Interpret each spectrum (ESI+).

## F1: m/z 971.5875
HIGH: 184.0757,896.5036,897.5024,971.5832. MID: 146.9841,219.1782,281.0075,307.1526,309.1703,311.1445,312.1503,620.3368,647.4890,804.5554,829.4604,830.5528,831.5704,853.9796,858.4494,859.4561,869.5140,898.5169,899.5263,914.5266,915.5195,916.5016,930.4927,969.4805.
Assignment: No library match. No confident formula. It comes off at 714 s.

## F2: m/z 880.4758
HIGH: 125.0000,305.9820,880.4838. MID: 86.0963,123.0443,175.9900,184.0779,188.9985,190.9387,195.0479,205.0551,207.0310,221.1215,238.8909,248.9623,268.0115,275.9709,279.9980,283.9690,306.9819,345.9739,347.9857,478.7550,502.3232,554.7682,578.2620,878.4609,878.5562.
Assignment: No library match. No confident formula. It comes off at 825 s.

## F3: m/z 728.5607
HIGH: 184.0756 [C12H10NO+]. MID: 337.2778 [C24H35N+•],338.2794. LOW: 90.9768,113.1358,123.0402,124.9982,137.0534,139.1120,140.9052,147.0845,185.0863,267.2331 [C17H31O2+],295.0934,307.3028,311.1553,339.1996,339.2882,356.0506,390.2754,392.2968 [C27H38NO+],397.1787,403.2080,423.1937,559.2181,685.4382,725.5170,728.5549 [C41H79NO7P+ precursor].
Assignment: Ion formula probably C41H79NO7P+. It comes off at 862 s.

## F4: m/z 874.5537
HIGH: 146.9827 [C2H5NaO4P+],623.5054 [C41H67O4+],806.5660,807.5756 [C46H82NO8P+•]. MID: 601.5221,624.4983,747.4935,808.5756. LOW: 86.0959 [C5H12N+],109.0634 [C5H10NaO+],140.0691 [C5H11NNaO2+],184.0728,190.9212,218.9172,226.9550 [C2H5NaO9P+],235.1616,275.9469,305.9842,327.2804,352.0335,441.2128,602.5209,625.5001,626.5040,748.4979,804.5544,805.5488,827.9523.
Assignment: Ion formula probably C47H82NNaO10P+. This ion alone may not settle the call. Confidence 0.61. It comes off at 878 s.

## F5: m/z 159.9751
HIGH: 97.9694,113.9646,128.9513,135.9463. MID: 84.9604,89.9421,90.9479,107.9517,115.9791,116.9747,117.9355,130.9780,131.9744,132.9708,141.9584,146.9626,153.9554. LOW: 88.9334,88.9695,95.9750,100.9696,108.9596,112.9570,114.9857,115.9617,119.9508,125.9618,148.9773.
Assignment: Reads as inorganic or metal-containing ion. Confidence 0.80. It comes off at 900 s.

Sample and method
Source: Homo sapiens
Acquired on: maXis 4G
Preparation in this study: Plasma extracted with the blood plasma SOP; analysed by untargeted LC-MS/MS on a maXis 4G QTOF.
Material: blood plasma
Clinical group: healthy
Dataset: Nobel twin study blood plasma
Keywords: blood, serum, twins, NAFLD, Cirrhosis
MassIVE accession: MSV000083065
